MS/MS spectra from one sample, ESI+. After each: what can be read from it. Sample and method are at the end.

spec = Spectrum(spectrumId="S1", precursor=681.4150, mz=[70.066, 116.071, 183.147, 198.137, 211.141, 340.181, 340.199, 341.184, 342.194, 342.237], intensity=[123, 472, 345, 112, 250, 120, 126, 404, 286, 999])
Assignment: By mass alone: 116.071 C5H10NO2+, 70.066 C4H8N+. Observed at 10.6 min.

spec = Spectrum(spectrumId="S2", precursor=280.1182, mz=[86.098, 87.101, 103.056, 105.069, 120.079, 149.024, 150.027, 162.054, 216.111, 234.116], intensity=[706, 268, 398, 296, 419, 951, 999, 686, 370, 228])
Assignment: Ion C14H18NO5+, likely [M+H]+ of C14H17NO5; structure open. Observed at 10.4 min.

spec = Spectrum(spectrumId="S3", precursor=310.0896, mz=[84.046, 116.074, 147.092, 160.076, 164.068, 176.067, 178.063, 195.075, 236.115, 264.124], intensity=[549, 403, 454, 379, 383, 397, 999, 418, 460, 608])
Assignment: The ion is C12H17NNaO7+. Another ion of the same compound would help confirm this. Observed at 10.7 min.

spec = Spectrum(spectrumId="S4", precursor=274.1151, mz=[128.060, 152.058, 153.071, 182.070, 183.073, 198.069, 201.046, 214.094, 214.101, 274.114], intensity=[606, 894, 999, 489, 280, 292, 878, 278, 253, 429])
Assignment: The ion is C16H17O4+. The selected precursor is its M+1 isotope peak. Observed at 10.3 min.

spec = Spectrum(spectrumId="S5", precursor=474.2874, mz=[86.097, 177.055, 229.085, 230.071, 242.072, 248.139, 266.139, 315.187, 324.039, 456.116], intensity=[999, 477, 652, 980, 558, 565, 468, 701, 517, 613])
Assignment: By mass alone: 86.097 C5H12N+. Observed at 10.1 min.

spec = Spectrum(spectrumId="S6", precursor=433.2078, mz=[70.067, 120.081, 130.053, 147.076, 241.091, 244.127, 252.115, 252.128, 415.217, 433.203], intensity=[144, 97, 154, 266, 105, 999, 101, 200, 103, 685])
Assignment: By mass alone: 147.076 C5H11N2O3+, 120.081 C8H10N+. Observed at 10.2 min.

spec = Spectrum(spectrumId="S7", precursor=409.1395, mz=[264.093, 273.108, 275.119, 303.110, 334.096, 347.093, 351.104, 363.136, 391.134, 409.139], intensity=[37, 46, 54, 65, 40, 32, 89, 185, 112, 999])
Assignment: Precursor loses CH2O2 to 363.136. Observed at 10.2 min.

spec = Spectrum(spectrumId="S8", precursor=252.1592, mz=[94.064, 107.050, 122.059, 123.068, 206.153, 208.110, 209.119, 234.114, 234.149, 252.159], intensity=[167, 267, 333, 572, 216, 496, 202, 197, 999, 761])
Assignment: Ion C14H22NO3+, likely [M+H]+ of C14H21NO3; structure open. Observed at 10.4 min.
Annotated peaks: 252.159: precursor; 234.149: C14H20NO2+ loss of H2O; 208.110: C12H16O3+•; 206.153: C13H20NO+ loss of CH2O2; 123.068: C7H9NO+•; 122.059: C7H8NO+; 107.050: C7H7O+; 94.064: C6H8N+
Ranked candidates for C14H21NO3 [M+H]+: 8-(5-hydroxy-6-methyl-2-pyridinyl)octanoic acid, Cc1nc(CCCCCCCC(=O)O)ccc1O (13%); other (87%)

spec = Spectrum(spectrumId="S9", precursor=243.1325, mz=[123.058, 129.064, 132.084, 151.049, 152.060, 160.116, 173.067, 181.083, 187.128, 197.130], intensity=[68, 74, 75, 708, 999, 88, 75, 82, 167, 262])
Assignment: Best ion formula, uncertain: C11H19N2O4+. The call may need more than this one scan. Some main peaks are unassigned, so the spectrum may be mixed. Observed at 10.2 min.

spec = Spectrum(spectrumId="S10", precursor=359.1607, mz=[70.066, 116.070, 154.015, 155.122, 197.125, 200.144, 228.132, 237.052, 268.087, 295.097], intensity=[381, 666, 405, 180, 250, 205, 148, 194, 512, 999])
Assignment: By mass alone: 116.070 C5H10NO2+, 70.066 C4H8N+. Observed at 10.6 min.

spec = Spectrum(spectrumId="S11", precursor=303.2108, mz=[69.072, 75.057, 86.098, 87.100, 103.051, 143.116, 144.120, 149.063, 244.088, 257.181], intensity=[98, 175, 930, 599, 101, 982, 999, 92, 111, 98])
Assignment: The ion is C14H28N3O4+. The selected precursor is its M+1 isotope peak. Observed at 10.2 min.

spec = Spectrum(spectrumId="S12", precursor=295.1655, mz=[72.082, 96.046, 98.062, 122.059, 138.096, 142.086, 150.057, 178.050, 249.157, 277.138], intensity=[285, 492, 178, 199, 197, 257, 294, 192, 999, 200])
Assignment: By mass alone: 96.046 C5H6NO+, 72.082 C4H10N+. Observed at 10.4 min.

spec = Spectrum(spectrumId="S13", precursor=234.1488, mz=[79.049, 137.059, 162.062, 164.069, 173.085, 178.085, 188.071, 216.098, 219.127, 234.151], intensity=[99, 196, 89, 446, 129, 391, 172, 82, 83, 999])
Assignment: Unknown. Observed at 10.4 min.

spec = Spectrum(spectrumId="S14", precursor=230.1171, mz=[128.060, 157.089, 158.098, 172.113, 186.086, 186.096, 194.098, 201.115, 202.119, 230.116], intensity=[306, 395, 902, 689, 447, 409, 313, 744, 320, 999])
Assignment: Ion C14H16NO2+, likely [M+H]+ of C14H15NO2; structure open. Observed at 10.5 min.

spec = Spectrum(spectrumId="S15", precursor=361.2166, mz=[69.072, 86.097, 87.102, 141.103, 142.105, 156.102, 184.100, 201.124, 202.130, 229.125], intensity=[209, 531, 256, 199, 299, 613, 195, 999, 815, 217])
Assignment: By mass alone: 141.103 C7H13N2O+, 86.097 C5H12N+. Observed at 10.5 min.

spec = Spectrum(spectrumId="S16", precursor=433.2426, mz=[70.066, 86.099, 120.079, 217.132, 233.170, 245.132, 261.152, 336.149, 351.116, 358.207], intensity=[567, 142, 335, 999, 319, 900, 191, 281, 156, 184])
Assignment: Best ion formula, uncertain: C22H33N4O5+. Observed at 10.4 min.
Annotated peaks: 336.149: C20H20N2O3+•; 261.152: C19H19N+•; 245.132: C19H17+

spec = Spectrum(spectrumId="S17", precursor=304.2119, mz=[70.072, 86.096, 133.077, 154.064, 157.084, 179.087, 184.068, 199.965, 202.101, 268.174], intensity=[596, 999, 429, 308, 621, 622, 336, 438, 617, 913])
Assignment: By mass alone: 86.096 C5H12N+. Observed at 10.1 min.

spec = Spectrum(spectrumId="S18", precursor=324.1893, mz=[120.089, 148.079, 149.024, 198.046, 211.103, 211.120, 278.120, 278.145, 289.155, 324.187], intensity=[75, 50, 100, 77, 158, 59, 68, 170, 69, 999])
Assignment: The ion is C14H27N3NaO4+. Another ion of the same compound would help confirm this. Observed at 10.2 min.

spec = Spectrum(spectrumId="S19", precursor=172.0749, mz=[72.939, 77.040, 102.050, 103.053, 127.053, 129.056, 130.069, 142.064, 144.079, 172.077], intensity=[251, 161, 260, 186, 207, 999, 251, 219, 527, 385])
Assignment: Best ion formula, uncertain: C11H10NO+. Observed at 10.6 min.

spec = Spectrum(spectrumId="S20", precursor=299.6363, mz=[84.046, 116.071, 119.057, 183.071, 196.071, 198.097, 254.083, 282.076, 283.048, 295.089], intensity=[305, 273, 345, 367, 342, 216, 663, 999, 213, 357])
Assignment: Not annotated. Observed at 10.7 min.

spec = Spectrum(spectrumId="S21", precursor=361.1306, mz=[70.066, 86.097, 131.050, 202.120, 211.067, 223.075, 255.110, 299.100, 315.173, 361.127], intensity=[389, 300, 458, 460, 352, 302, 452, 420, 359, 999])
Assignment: By mass alone: 86.097 C5H12N+, 70.066 C4H8N+. Observed at 10.3 min.

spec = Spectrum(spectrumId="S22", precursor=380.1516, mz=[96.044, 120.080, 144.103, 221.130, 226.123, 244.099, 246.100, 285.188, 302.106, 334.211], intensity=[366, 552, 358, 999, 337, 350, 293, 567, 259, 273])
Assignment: Precursor loses C6H6 to 302.106. By mass alone: 144.103 C7H14NO2+. Observed at 10.4 min.

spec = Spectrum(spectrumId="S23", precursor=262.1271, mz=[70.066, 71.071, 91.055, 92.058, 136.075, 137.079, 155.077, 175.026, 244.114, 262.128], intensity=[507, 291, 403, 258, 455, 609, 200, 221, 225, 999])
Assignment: Ion C14H17N2O3+, likely [M+H]+ of C14H16N2O3; structure open. The selected precursor is its M+1 isotope peak. Observed at 10.2 min.

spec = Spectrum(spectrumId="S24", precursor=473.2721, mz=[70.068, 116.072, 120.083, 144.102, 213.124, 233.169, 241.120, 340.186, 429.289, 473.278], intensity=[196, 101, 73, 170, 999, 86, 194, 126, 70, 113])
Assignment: Ion C25H37N4O5+, likely [M+H]+ of C25H36N4O5; structure open. This scan alone may not settle the call. Observed at 10.6 min.
Annotated peaks: 473.278: precursor; 429.289: C24H37N4O3+ loss of CO2; 340.186: C16H26N3O5+; 241.120: C11H17N2O4+; 213.124: C10H17N2O3+; 144.102: C7H14NO2+; 116.072: C5H10NO2+
Ranked candidates for C25H36N4O5 [M+H]+: Ile-Phe-Pro-Pro, CCC(C)C(N)C(=O)NC(Cc1ccccc1)C(=O)N1CCCC1C(=O)N1CCCC1C(=O)O (11%); CCC(C)C(NC(=O)C(N)Cc1ccccc1)C(=O)N1CCCC1C(=O)N1CCCC1C(=O)O (in silico) (4%); other (85%)

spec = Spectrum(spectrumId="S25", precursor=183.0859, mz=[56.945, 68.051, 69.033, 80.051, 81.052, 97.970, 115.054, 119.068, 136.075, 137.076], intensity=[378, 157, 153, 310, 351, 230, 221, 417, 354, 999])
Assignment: Not annotated. Observed at 10.2 min.

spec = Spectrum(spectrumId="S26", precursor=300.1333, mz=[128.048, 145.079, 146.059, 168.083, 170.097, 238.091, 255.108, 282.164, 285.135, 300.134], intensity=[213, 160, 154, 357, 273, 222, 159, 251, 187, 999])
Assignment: Best ion formula, uncertain: C16H18N3O3+. Another ion of the same compound would help confirm this. Observed at 10.5 min.

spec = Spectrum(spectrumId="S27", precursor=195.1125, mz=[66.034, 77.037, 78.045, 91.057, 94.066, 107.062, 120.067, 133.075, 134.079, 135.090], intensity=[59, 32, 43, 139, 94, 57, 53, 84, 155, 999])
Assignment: Best ion formula, uncertain: C10H15N2O2+. The call may need more than this one scan. Observed at 10.7 min.

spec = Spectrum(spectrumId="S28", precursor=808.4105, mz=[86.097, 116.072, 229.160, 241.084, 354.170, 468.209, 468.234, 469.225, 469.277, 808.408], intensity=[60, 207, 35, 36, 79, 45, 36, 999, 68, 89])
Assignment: By mass alone: 116.072 C5H10NO2+, 86.097 C5H12N+. Observed at 10.7 min.

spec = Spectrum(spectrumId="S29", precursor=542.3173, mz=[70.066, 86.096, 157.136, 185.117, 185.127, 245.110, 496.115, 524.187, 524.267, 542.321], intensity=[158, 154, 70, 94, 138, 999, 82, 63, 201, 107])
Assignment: By mass alone: 86.096 C5H12N+, 70.066 C4H8N+. Observed at 10.5 min.

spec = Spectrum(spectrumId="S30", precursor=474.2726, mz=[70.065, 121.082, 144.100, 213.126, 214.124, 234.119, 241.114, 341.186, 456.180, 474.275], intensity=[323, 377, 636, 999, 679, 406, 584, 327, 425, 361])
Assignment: By mass alone: 70.065 C4H8N+. Observed at 10.6 min.

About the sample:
Source given for the study: vinegar
MS platform: Agilent 5977B,  TripleTOF5600
Material: commercial vinegar
Title: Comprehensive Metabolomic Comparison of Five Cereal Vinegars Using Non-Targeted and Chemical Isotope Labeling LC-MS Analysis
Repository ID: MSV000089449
